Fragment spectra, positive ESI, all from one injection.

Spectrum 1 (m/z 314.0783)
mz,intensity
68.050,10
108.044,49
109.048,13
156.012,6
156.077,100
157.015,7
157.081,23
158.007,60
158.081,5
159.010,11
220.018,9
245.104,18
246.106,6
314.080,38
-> Low-mass fragments fit 156.077 C6H10N3O2+, 108.044 C6H6NO+, 68.050 C4H6N+. Elutes at 3.7 min.

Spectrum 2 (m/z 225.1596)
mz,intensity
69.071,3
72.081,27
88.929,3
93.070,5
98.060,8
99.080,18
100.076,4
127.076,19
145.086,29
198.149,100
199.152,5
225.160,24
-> Candidate ion formulas, none certain: C12H21N2O2+ (78% of fragment height). Assuming C12H21N2O2+: main product ions: 198.149 C11H20NO2+, 127.076 C7H11O2+, 100.076 C5H10NO+, 99.080 C6H11O+, 98.060 C5H8NO+, 93.070 C7H9+, 72.081 C4H10N+. Neutral losses: HCN to 198.149. Elutes at 3.7 min.

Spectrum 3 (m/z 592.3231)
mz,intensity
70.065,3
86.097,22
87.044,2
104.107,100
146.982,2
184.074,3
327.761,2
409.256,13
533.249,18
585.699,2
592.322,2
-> Ion formula probably C26H52NNaO10P+. Confidence 0.69. Elutes at 3.7 min.
Annotated peaks: 592.322 C26H52NNaO10P+ precursor; 533.249 C23H43NaO10P+ (C3H9N lost); 409.256 C21H38NaO6+; 104.107 C5H14NO+; 86.097 C5H12N+

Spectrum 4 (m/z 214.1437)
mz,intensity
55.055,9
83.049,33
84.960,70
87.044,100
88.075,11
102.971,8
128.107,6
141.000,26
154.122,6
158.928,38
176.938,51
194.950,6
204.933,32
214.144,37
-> Likely formula C11H19NO3 ([M+H]+, ion C11H20NO3+). Much of the strong signal is not assigned to this ion. Elutes at 3.8 min.

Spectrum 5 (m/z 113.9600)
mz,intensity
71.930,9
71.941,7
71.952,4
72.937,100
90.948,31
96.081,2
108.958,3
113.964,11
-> Likely inorganic or metal-containing ion. Confidence 0.80. Elutes at 3.8 min.

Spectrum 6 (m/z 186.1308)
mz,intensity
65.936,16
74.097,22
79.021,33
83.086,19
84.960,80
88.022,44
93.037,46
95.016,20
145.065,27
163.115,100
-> Low-mass fragments fit 83.086 C6H11+, 74.097 C4H12N+. Elutes at 3.8 min.

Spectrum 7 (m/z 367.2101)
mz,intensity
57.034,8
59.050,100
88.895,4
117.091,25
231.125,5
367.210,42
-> Ion formula probably C18H32NaO6+. This scan alone may not settle the call. Confidence 0.54. Elutes at 3.8 min.
Annotated peaks: 367.210 C18H32NaO6+ precursor; 117.091 C6H13O2+; 59.050 C3H7O+; 57.034 C3H5O+

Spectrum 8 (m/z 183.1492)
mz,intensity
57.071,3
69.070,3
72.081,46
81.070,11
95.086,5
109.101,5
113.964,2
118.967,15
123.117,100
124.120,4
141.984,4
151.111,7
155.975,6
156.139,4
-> Likely formula C10H18N2O ([M+H]+, ion C10H19N2O+). Confidence 0.86. Elutes at 3.9 min.
Annotated peaks: 123.117 C9H15+ (CH4N2O lost); 109.101 C8H13+ (C2H6N2O lost); 95.086 C7H11+ (C3H8N2O lost); 81.070 C6H9+; 72.081 C4H10N+
Ranked candidates for C10H18N2O [M+H]+: 1,2,3,4,5,6,7,7a-octahydroindene-3a-carbohydrazide, NNC(=O)C12CCCCC1CCC2: 0.13; bicyclo[3.3.1]nonane-1-carbohydrazide, NNC(=O)C12CCCC(CCC1)C2: 0.04; something else: 0.83

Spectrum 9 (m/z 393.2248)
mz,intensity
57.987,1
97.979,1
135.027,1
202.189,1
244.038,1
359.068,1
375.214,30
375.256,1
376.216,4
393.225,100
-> [M+Na]+ of C20H34O6; a weak lead is 6-keto-PGF1a, CCCCCC(O)C=CC1C(O)CC(O)C1CC(=O)CCCCC(=O)O or something close to it. Confidence 0.53. Elutes at 3.9 min.
Annotated peaks: 393.225 C20H34NaO6+ precursor; 375.214 C20H32NaO5+ (H2O lost)
Ranked candidates for C20H34O6 [M+Na]+: 6-keto-PGF1a, CCCCCC(O)C=CC1C(O)CC(O)C1CC(=O)CCCCC(=O)O: 0.48; CCCCCC(O)C=CC1OC(C(O)CC=CCCCC(=O)O)CC1O: 0.10; CC1(O)CC23CC1CCC2C(C)(O)C1CC(O)C(C)(C)C1(O)C(O)C3O: 0.07; CCCCCC(O)C=CC(O)C1CC(O)C(CC=CCCCC(=O)O)O1: 0.05; something else: 0.30

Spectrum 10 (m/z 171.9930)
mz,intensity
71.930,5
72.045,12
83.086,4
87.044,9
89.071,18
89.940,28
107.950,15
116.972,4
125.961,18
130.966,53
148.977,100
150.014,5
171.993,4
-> Likely inorganic or metal-containing ion. Confidence 0.80. Elutes at 3.9 min.

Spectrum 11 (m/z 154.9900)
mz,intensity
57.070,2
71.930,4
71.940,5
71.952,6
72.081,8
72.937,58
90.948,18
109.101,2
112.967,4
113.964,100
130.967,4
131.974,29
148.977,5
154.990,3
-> Likely inorganic or metal-containing ion. Confidence 0.80. Elutes at 4.0 min.

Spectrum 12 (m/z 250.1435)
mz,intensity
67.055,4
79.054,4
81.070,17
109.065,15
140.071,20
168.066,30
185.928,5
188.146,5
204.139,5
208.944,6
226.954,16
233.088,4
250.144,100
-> Ion formula C14H20NO3+; adduct and structure open. This scan alone may not settle the call. Confidence 0.94. Elutes at 4.0 min.
Annotated peaks: 250.144 C14H20NO3+ precursor; 204.139 C13H18NO+ (CH2O2 lost); 168.066 C8H10NO3+ (C6H10 lost); 140.071 C7H10NO2+; 109.065 C7H9O+; 81.070 C6H9+; 79.054 C6H7+; 67.055 C5H7+

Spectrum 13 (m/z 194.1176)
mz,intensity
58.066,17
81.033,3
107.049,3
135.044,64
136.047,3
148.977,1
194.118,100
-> [M]+ of C11H16NO2; best candidate, uncertain: (4-carboxyphenyl)methyl-trimethylazanium, C[N+](C)(C)Cc1ccc(C(=O)O)cc1. Confidence 0.57. Elutes at 4.0 min.
Annotated peaks: 194.118 C11H16NO2+ precursor; 135.044 C8H7O2+ (C3H9N lost); 107.049 C7H7O+ (C4H9NO lost); 81.033 C5H5O+; 58.066 C3H8N+
Ranked candidates for C11H16NO2 [M]+: (4-carboxyphenyl)methyl-trimethylazanium, C[N+](C)(C)Cc1ccc(C(=O)O)cc1: 0.57; (3-carboxyphenyl)methyl-trimethylazanium, C[N+](C)(C)Cc1cccc(C(=O)O)c1: 0.06; something else: 0.37

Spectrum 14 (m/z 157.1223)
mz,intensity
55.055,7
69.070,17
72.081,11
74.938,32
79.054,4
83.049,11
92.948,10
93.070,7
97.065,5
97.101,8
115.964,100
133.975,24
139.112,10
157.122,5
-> Ion formula C9H17O2+; adduct and structure open. This scan alone may not settle the call. Much of the strong signal is not assigned to this ion. Elutes at 4.0 min.

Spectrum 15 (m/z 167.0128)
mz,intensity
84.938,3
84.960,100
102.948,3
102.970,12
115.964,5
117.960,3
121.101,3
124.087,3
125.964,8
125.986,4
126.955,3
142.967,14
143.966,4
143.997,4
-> Likely inorganic or metal-containing ion. Confidence 0.80. Elutes at 4.0 min.

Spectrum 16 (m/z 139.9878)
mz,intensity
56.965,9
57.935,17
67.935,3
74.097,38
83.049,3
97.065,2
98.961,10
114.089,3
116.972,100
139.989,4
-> Likely inorganic or metal-containing ion. Confidence 0.80. Elutes at 4.1 min.

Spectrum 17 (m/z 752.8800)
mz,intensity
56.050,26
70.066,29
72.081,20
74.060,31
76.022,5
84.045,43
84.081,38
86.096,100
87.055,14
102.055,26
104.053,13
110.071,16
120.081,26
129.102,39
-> Low-mass fragments fit 129.102 C6H13N2O+, 120.081 C8H10N+, 110.071 C5H8N3+, 102.055 C4H8NO2+, 87.055 C3H7N2O+, 86.096 C5H12N+, 84.081 C5H10N+, 84.045 C4H6NO+, 74.060 C3H8NO+, 72.081 C4H10N+, 70.066 C4H8N+, 56.050 C3H6N+. Elutes at 4.1 min.

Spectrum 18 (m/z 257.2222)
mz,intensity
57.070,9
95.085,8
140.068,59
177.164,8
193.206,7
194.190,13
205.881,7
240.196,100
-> Ion formula probably C14H29N2O2+. Confidence 0.78. Elutes at 4.1 min.
Annotated peaks: 240.196 C14H26NO2+ (NH3 lost); 194.190 C13H24N+ (CH5NO2 lost); 177.164 C13H21+ (CH8N2O2 lost); 95.085 C7H11+; 57.070 C4H9+

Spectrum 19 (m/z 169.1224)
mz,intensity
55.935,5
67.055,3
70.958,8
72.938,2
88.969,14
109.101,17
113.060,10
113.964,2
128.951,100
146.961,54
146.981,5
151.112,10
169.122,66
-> Ion formula probably C10H17O2+. Another ion of the same compound would help confirm this. Much of the strong signal is not assigned to this ion. Elutes at 4.1 min.

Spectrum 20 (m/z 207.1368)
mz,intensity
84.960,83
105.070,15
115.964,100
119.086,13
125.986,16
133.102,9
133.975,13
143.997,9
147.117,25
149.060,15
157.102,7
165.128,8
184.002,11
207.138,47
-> Ion formula probably C13H19O2+. This scan alone may not settle the call. Much of the strong signal is not assigned to this ion. Elutes at 4.2 min.

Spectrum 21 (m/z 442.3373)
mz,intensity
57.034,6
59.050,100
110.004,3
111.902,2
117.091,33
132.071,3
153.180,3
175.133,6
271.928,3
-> [M+NH4]+ of C21H44O8, probably PPG (7), CC(O)COC(C)COC(C)COC(C)COC(C)COC(C)COC(C)CO. Confidence 0.84. Elutes at 4.3 min.
Annotated peaks: 175.133 C9H19O3+; 117.091 C6H13O2+; 59.050 C3H7O+; 57.034 C3H5O+
Ranked candidates for C21H44O8 [M+NH4]+: PPG (7), CC(O)COC(C)COC(C)COC(C)COC(C)COC(C)COC(C)CO: 0.84; CC(O)COCC(C)OCC(C)OCC(C)OCC(C)OCC(C)OCC(C)O: 0.03; something else: 0.13

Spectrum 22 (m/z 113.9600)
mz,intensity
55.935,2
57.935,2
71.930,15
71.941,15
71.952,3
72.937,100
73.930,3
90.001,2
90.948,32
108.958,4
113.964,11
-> Likely inorganic or metal-containing ion. Confidence 0.80. Elutes at 4.3 min.

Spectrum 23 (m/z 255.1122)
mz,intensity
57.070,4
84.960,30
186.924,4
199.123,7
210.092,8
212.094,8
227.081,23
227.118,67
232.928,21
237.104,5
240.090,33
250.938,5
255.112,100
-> Likely formula C15H14N2O2 ([M+H]+, ion C15H15N2O2+). Confidence 0.81. Elutes at 4.3 min.
Annotated peaks: 255.112 C15H15N2O2+ precursor; 240.090 C14H12N2O2+•; 227.118 C14H15N2O+ (CO lost); 227.081 C13H11N2O2+ (C2H4 lost); 212.094 C13H12N2O+•; 199.123 C13H15N2+ (C2O2 lost); 57.070 C4H9+

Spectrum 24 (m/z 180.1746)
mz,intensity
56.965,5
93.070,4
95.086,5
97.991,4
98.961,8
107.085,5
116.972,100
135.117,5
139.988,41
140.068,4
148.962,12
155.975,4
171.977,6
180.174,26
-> Ion formula C12H22N+; adduct and structure open. This scan alone may not settle the call. Much of the strong signal is not assigned to this ion. Elutes at 4.3 min.

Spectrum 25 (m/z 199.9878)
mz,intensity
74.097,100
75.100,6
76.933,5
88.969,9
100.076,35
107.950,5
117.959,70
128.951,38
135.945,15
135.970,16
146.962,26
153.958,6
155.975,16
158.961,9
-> Likely inorganic or metal-containing ion. Confidence 0.80. Elutes at 4.3 min.

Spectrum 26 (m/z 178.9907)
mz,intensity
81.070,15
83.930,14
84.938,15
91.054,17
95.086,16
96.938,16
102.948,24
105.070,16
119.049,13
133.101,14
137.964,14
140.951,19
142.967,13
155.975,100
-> Likely inorganic or metal-containing ion. Confidence 0.80. Elutes at 4.4 min.

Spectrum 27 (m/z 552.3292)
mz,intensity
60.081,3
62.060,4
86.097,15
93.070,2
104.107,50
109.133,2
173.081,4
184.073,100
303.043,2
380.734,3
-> Tentatively the lipid LPC 18:2;O2 (C26H50NO9P, [M+H]+). Confidence 0.91. Elutes at 4.4 min.
Annotated peaks: 184.073 C5H15NO4P+; 173.081 C8H13O4+; 104.107 C5H14NO+; 86.097 C5H12N+

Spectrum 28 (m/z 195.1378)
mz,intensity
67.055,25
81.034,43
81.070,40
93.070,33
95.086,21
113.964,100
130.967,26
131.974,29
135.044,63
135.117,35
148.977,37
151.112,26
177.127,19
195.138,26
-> Ion formula C12H19O2+; adduct and structure open. Elutes at 4.4 min.

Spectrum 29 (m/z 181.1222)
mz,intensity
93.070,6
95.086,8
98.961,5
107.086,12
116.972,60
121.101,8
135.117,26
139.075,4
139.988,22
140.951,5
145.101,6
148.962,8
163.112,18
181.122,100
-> Ion formula C11H17O2+; adduct and structure open. May be an in-source fragment. Elutes at 4.4 min.

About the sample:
Organism or sample type: Mus musculus
Instrument: Q Exactive
Preparation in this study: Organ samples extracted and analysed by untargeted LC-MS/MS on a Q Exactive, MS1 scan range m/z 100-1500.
Sex: female
Material: lung
Title: ABX 3D Mouse Plates 22-28
